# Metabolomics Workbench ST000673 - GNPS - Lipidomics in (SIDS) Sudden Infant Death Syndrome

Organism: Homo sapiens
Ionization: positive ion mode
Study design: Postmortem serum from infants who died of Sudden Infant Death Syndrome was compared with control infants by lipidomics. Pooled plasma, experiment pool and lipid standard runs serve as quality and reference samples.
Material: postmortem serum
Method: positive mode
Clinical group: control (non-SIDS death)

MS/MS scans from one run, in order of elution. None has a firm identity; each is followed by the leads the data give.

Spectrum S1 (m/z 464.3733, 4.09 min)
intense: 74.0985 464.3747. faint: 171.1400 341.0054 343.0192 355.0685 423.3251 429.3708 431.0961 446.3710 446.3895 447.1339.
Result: Ion formula probably C28H50NO4+. This scan alone may not settle the call.

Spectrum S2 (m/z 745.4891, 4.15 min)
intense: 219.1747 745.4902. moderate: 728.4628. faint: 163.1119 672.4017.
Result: [M+NH4]+ of C44H61N3O6; best candidate, uncertain: CC(C)(C)c1cc(Cn2c(=O)n(Cc3cc(C(C)(C)C)c(O)c(C(C)(C)C)c3)c(=O)n(Cc3cc(C(C)(C)C)c(O)c(C(C)(C)C)c3)c2=O)ccc1O. Likely class: Benzene and substituted derivatives.
Annotated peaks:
- 163.1119: C11H15O+
- 219.1747: C15H23O+
- 728.4628: C44H62N3O6+ (loss of NH3)
- 745.4902: C44H65N4O6+ (precursor)
Structure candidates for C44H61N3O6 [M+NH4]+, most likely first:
- CC(C)(C)c1cc(Cn2c(=O)n(Cc3cc(C(C)(C)C)c(O)c(C(C)(C)C)c3)c(=O)n(Cc3cc(C(C)(C)C)c(O)c(C(C)(C)C)c3)c2=O)ccc1O (67%)
- something else (33%)

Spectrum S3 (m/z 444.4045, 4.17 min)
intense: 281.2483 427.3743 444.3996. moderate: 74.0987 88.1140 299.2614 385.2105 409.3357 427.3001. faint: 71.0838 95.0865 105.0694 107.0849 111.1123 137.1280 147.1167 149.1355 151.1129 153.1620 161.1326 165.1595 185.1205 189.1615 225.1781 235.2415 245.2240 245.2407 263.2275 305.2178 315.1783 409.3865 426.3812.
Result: Fragments with one fitting formula: 161.1326 C12H17+, 95.0865 C7H11+.

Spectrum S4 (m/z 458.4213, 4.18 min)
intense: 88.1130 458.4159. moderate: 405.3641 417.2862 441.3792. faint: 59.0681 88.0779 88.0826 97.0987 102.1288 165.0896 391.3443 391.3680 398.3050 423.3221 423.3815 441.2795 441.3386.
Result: Candidate ion formulas, none certain: C27H56NO4+, score 0.55. Assuming C27H56NO4+: fragments: 423.3815 C27H51O3+, 88.1130 C5H14N+.

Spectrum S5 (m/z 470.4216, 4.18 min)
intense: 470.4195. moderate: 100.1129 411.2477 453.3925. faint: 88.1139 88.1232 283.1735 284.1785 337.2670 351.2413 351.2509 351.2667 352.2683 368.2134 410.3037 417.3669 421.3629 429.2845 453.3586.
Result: Ion formula probably C28H56NO4+.

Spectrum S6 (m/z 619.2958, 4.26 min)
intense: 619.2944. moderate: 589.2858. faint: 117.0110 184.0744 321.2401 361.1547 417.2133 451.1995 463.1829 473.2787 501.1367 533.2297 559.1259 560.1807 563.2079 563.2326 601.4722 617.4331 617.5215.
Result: Neutral losses: CH2O to 589.2858, C4H8 to 563.2326.

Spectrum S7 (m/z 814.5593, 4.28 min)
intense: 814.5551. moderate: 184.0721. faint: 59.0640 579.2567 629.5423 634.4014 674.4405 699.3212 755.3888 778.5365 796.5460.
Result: Ion formula probably C44H81NO10P+. Likely class: Glycerophospholipids.
Annotated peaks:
- 184.0721: C9H12O4+•
- 674.4405: C35H65NO9P+
- 778.5365: C44H77NO8P+ (loss of 2 H2O)
- 796.5460: C44H79NO9P+ (loss of H2O)
- 814.5551: C44H81NO10P+ (precursor)

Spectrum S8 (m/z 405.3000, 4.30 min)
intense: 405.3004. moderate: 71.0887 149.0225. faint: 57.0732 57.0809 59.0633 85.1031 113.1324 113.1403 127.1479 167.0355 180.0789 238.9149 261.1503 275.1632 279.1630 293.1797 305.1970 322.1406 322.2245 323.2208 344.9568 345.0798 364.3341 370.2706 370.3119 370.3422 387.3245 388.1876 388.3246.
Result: Fragments with one fitting formula: 127.1479 C9H19+, 113.1324 C8H17+.

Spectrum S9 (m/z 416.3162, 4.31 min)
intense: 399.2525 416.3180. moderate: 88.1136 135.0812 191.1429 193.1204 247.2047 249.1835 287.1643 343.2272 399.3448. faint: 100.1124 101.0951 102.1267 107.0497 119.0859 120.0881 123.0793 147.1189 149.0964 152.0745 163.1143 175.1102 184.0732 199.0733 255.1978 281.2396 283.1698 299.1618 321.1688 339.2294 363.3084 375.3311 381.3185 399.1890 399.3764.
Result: Ion C26H42NO3+, likely [M+NH4]+ of C26H38O3; structure open. This scan alone may not settle the call.
Annotated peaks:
- 107.0497: C7H7O+
- 119.0859: C9H11+
- 135.0812: C9H11O+
- 149.0964: C10H13O+
- 191.1429: C13H19O+
- 247.2047: C17H27O+
- 249.1835: C16H25O2+
- 287.1643: C18H23O3+
- 343.2272: C22H31O3+ (loss of C4H11N)
- 416.3180: C26H42NO3+ (precursor)

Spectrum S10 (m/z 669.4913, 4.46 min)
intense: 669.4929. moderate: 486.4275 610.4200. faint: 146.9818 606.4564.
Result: A weak lead: SM 30:1;O2, C35H71N2O6P, [M+Na]+.
Annotated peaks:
- 486.4275: C30H57NNaO2+
- 610.4200: C32H62NNaO6P+ (loss of C3H9N)
- 669.4929: C35H71N2NaO6P+ (precursor)

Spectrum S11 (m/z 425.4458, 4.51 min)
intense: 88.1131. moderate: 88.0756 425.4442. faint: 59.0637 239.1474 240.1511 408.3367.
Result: Candidate ion formulas, none certain: C27H57N2O+, score 0.59. Top candidate: [M+H]+ of C27H56N2O. Assuming C27H57N2O+: fragments: 88.1131 C5H14N+, 88.0756 C4H10NO+.

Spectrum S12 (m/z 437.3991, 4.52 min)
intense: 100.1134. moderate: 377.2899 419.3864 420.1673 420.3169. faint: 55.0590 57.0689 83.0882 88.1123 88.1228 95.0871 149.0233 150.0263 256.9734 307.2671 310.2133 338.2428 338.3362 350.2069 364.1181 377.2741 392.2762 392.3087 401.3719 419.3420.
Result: The ion is C28H53O3+. Another ion of the same compound would help confirm this. Much of the strong signal is not assigned to this ion.

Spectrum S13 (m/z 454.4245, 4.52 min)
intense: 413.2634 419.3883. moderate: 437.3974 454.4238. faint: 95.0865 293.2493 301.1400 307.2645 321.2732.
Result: Ion C28H56NO3+, likely [M+NH4]+ of C28H52O3; structure open.

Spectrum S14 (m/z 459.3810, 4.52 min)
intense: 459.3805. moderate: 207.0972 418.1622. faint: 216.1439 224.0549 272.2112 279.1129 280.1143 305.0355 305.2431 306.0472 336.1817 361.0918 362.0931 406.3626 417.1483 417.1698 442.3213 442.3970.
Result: The ion is C28H52NaO3+. Another ion of the same compound would help confirm this.

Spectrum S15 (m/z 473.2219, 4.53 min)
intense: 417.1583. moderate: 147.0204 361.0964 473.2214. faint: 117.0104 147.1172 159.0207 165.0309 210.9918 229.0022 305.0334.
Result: Candidate ion formulas, none certain: C23H39O6P2+, score 0.28. Neutral losses: C4H8 to 417.1583.

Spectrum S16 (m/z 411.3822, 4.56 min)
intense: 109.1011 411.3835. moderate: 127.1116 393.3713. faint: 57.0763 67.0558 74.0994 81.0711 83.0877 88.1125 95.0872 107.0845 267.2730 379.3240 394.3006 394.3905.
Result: The ion is C26H51O3+. This scan alone may not settle the call.
Annotated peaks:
- 109.1011: C8H13+
- 127.1116: C8H15O+
- 393.3713: C26H49O2+ (loss of H2O)
- 411.3835: C26H51O3+ (precursor)
